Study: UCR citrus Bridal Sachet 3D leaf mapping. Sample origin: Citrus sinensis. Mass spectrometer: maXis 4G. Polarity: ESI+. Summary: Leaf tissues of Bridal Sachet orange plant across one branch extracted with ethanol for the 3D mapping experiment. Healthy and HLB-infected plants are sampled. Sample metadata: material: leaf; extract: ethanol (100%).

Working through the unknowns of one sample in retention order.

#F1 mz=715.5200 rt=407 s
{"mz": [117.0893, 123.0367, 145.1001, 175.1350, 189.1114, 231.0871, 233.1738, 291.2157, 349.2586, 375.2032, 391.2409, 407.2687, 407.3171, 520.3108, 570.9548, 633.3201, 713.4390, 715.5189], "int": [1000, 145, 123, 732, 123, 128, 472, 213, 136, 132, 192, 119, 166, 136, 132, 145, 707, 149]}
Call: Tentative composition C36H75O13+. Some main peaks are unassigned, so the spectrum may be mixed.

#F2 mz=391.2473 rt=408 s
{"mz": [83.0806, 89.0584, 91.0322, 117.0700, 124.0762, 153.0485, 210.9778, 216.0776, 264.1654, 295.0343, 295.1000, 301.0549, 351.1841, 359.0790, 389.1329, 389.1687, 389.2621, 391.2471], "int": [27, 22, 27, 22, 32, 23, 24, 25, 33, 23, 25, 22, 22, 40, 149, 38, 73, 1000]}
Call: Fragments with one fitting formula: 124.0762 C7H10NO+, 117.0700 C9H9+, 89.0584 C4H9O2+. No confident formula. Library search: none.

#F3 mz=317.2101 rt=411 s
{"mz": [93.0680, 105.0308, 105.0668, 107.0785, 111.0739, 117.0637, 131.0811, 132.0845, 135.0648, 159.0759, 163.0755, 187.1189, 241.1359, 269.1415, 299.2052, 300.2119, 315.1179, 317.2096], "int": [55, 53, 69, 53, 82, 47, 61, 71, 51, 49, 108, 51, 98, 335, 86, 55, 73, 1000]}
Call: Tentative composition C20H29O3+. This scan alone may not settle the call.

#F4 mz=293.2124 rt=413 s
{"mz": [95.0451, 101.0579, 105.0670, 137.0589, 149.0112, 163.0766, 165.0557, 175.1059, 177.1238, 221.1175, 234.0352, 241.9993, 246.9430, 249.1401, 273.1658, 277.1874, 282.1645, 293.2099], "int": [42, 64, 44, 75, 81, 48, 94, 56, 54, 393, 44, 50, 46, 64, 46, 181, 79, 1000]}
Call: Tentative composition C18H29O3+.

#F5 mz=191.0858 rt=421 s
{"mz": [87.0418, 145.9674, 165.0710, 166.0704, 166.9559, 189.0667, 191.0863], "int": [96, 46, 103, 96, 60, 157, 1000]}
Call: Tentative composition C15H11+. The call may need more than this one scan.

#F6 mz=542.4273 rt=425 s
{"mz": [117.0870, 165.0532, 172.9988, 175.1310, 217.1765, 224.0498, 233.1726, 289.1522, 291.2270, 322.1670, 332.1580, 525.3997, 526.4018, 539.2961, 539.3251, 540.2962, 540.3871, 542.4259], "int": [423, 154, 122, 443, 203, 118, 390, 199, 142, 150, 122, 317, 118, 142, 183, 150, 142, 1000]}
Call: Precursor loses NH3 to 525.3997. No confident formula. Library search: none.

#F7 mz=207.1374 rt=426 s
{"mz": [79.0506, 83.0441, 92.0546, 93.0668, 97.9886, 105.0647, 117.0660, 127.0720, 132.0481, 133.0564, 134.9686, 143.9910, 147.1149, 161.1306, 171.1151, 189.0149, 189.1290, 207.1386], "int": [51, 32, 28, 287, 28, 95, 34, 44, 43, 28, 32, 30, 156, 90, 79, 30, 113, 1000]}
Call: Tentative composition C13H19O2+.

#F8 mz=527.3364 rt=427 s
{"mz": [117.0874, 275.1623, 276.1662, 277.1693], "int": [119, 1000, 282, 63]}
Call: The ion is C30H48NaO6+. This scan alone may not settle the call. (p = 0.92)

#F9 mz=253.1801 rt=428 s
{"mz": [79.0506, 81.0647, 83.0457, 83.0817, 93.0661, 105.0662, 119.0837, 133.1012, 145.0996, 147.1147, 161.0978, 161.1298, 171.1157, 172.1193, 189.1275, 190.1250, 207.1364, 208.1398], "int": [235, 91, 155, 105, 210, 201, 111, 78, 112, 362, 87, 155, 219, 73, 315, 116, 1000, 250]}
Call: Tentative composition C15H25O3+. This scan alone may not settle the call. Some main peaks are unassigned, so the spectrum may be mixed.

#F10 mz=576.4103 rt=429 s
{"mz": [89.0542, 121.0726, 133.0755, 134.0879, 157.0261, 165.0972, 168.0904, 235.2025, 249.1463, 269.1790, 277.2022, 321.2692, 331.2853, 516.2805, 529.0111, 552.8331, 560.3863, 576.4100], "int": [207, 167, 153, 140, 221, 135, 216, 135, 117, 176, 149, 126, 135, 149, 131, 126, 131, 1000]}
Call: The ion is C30H58NO9+. This scan alone may not settle the call.

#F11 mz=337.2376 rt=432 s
{"mz": [95.0452, 95.0856, 105.0670, 107.0819, 109.0609, 113.0556, 135.0786, 217.1588, 233.1535, 273.1825, 274.1905, 291.1949, 292.1987, 319.2275, 320.2305, 337.2379], "int": [137, 37, 38, 32, 130, 608, 128, 94, 39, 341, 46, 1000, 140, 271, 36, 70], "annotation": ["", "", "", "", "", "", "", "C15H21O+", "", "C18H25O2+ (C2H8O2 lost)", "", "C18H27O3+ (C2H6O lost)", "", "C20H31O3+ (H2O lost)", "", "C20H33O4+ precursor"]}
Call: Ion C20H33O4+, likely [M+H]+ of C20H32O4; structure open. This scan alone may not settle the call. (p = 0.72)

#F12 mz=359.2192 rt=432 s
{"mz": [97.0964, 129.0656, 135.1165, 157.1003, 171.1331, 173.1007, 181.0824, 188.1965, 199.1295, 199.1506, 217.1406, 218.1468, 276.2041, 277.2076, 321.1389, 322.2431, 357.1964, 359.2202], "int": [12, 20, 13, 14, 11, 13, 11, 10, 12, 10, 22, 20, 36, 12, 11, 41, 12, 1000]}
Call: Tentative composition C20H32NaO4+.

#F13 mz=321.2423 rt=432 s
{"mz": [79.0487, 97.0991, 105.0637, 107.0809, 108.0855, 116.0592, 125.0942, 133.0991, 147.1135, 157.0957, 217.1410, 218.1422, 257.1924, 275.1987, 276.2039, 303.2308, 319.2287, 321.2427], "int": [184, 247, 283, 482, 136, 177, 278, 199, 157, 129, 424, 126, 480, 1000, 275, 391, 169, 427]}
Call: The ion is C20H33O3+. Some main peaks are unassigned, so the spectrum may be mixed.

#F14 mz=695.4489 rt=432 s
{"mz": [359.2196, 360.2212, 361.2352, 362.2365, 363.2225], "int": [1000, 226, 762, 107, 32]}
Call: Tentative composition C40H64NaO8+. (p = 0.81)

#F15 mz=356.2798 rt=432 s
{"mz": [97.0952, 107.0820, 125.0925, 147.1111, 153.0889, 171.0982, 171.1392, 173.1227, 199.1334, 217.1425, 218.1482, 239.1811, 257.1904, 275.1997, 276.2052, 303.2340, 304.2376, 321.2436], "int": [89, 335, 261, 52, 73, 78, 139, 54, 123, 1000, 80, 58, 131, 303, 102, 132, 51, 440], "annotation": ["", "", "", "", "", "", "", "", "C11H19O3+", "C11H21O4+", "", "", "C18H25O+ (C2H13NO3 lost)", "C18H27O2+ (C2H11NO2 lost)", "", "", "", ""]}
Call: Ion C20H38NO4+, likely [M+NH4]+ of C20H34O4; structure open. (p = 0.83)

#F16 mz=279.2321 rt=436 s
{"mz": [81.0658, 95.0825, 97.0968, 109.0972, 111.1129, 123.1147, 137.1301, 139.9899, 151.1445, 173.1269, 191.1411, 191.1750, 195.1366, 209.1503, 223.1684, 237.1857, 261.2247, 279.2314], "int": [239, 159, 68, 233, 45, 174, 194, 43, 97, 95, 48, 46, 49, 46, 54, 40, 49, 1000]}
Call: The ion is C18H31O2+. This scan alone may not settle the call.

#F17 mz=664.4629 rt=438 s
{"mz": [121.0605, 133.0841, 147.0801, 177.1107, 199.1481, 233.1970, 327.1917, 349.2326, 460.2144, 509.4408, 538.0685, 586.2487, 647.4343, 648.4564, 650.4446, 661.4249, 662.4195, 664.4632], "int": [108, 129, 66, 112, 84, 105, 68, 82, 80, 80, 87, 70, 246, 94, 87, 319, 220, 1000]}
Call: Tentative composition C34H66NO11+. This scan alone may not settle the call.

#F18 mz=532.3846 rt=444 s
{"mz": [87.0356, 89.0563, 133.0800, 147.0765, 150.0858, 165.0894, 233.1843, 277.2149, 352.0256, 403.2357, 419.1106, 433.6598, 491.0287, 515.3577, 516.3564, 522.7693, 530.3710, 532.3862], "int": [67, 156, 233, 93, 98, 107, 73, 71, 100, 144, 73, 100, 69, 1000, 162, 71, 69, 765], "annotation": ["", "", "", "", "", "C10H13O2+", "", "C18H29O2+", "", "", "", "", "", "C28H51O8+ (NH3 lost)", "", "", "", "C28H54NO8+ precursor"]}
Call: Tentatively CC(C)(C)CC(C)(C)c1ccc(OCCOCCOCCOCCOCCOCCOCCO)cc1 (C28H50O8, [M+NH4]+). This scan alone may not settle the call. (p = 0.59).
Ranked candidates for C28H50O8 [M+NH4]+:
  CC(C)(C)CC(C)(C)c1ccc(OCCOCCOCCOCCOCCOCCOCCO)cc1 (0.59)
  CCCCCCCCc1ccc(OCCOCCOCCOCCOCCOCCOCCO)cc1 (0.03)
  other (0.38)

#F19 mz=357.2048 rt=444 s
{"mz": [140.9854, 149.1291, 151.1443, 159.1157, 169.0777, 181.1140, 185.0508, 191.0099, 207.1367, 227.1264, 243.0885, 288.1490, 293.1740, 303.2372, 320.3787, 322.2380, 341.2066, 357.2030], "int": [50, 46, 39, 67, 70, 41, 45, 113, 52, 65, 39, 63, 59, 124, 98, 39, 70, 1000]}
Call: Tentative composition C20H30NaO4+.

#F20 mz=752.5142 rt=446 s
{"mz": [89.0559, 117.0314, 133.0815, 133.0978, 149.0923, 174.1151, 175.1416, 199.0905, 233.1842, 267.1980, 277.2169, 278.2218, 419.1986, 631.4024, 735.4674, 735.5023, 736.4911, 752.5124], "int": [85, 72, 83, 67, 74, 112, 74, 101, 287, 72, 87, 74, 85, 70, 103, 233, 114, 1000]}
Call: Tentative composition C38H74NO13+. This scan alone may not settle the call.

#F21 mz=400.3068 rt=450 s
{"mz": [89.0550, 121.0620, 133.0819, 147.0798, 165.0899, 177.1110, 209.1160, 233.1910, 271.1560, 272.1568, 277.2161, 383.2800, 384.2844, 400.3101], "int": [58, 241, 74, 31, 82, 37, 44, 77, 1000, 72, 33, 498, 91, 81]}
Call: The ion is C22H42NO5+. This scan alone may not settle the call.

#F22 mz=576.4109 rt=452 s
{"mz": [89.0550, 121.0613, 133.0838, 147.0791, 165.0883, 177.1107, 209.1148, 221.1390, 233.1903, 234.1947, 277.2156, 278.2186, 321.2443, 447.2597, 559.3840, 560.3873, 561.3903, 576.4113], "int": [82, 60, 135, 39, 52, 55, 22, 18, 132, 29, 141, 27, 25, 73, 443, 163, 20, 1000], "annotation": ["", "", "", "C10H11O+", "", "C8H17O4+ from *CCOCCOCCOCCO", "", "C10H21O5+ from *CCOCCOCCOCCOCCO", "C16H25O+ from *CCOc1ccc(C(C)(C)CC(C)(C)C)cc1", "", "C18H29O2+ from *CCOCCOc1ccc(C(C)(C)CC(C)(C)C)cc1", "", "", "C22H39O9+ from *c1ccc(OCCOCCOCCOCCOCCOCCOCCOCCO)cc1", "C30H55O9+ (NH3 lost)", "", "", "C30H58NO9+ precursor"]}
Call: Likely Anapoe-X-114, CC(C)(C)CC(C)(C)c1ccc(OCCOCCOCCOCCOCCOCCOCCOCCO)cc1 (C30H54O9, [M+NH4]+). Class: Benzene and substituted derivatives. (p = 0.75).
Ranked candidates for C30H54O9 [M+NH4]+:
  Anapoe-X-114, CC(C)(C)CC(C)(C)c1ccc(OCCOCCOCCOCCOCCOCCOCCOCCO)cc1 (0.75)
  CCCCCCCCc1ccc(OCCOCCOCCOCCOCCOCCOCCOCCO)cc1 (0.04)
  other (0.21)

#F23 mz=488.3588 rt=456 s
{"mz": [89.0557, 121.0616, 133.0823, 165.0879, 177.1104, 209.1181, 233.1893, 234.1958, 277.2178, 321.2447, 359.2071, 360.2074, 471.3332, 472.3359, 488.3594], "int": [120, 77, 118, 67, 62, 51, 101, 38, 104, 37, 386, 64, 1000, 255, 746], "annotation": ["", "", "", "", "", "", "C16H25O+ from *CCOc1ccc(C(C)(C)CC(C)(C)C)cc1", "", "", "", "C18H31O7+ from *c1ccc(OCCOCCOCCOCCOCCOCCO)cc1", "", "C26H47O7+ (NH3 lost)", "", "C26H50NO7+ precursor"]}
Call: Likely CC(C)(C)CC(C)(C)c1ccc(OCCOCCOCCOCCOCCOCCO)cc1 (C26H46O7, [M+NH4]+). Class: Benzene and substituted derivatives. (p = 0.76).
Ranked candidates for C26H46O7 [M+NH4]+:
  CC(C)(C)CC(C)(C)c1ccc(OCCOCCOCCOCCOCCOCCO)cc1 (0.76)
  other (0.24)

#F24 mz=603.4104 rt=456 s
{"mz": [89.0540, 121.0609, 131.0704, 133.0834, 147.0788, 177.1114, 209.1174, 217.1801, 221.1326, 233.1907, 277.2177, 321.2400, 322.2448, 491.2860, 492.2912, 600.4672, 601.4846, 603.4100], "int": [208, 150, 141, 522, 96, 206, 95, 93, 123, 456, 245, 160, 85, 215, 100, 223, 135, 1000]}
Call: The ion is C32H59O10+. This scan alone may not settle the call.

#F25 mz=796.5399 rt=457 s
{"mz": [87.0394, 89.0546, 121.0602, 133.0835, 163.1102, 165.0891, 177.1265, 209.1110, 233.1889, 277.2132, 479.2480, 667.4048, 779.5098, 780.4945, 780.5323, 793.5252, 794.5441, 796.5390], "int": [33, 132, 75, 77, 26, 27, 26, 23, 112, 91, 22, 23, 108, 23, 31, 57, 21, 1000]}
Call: The ion is C40H78NO14+. This scan alone may not settle the call.
